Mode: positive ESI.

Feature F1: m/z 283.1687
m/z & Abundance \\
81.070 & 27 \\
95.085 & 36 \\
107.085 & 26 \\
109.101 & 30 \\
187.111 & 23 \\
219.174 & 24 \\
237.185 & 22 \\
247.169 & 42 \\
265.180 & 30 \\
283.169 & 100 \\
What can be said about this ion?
Ion formula probably C19H23O2+. Eluted at 8.8 min.
Assigned peaks: m/z 283.169 precursor | m/z 187.111 C13H15O+ (loss of C6H8O) | m/z 109.101 C8H13+ | m/z 107.085 C8H11+ | m/z 95.085 C7H11+ | m/z 81.070 C6H9+

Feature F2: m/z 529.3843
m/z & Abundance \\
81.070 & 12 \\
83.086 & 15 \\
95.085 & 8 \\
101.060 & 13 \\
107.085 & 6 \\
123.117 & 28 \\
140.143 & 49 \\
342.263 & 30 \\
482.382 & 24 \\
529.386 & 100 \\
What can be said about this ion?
Likely formula C28H52N2O7 ([M+H]+, ion C28H53N2O7+). Eluted at 8.8 min.
Assigned peaks: m/z 529.386 precursor | m/z 342.263 C19H36NO4+ | m/z 140.143 C9H18N+ | m/z 123.117 C9H15+ | m/z 107.085 C8H11+ | m/z 101.060 C5H9O2+ | m/z 95.085 C7H11+ | m/z 83.086 C6H11+ | m/z 81.070 C6H9+

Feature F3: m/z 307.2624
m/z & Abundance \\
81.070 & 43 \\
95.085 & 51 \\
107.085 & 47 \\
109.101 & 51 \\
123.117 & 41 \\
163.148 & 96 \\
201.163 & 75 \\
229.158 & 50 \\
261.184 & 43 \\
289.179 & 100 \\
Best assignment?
Likely formula C20H34O2 ([M+H]+, ion C20H35O2+). Eluted at 8.8 min.
Assigned peaks: m/z 163.148 C12H19+ | m/z 123.117 C9H15+ | m/z 109.101 C8H13+ | m/z 107.085 C8H11+ | m/z 95.085 C7H11+ | m/z 81.070 C6H9+
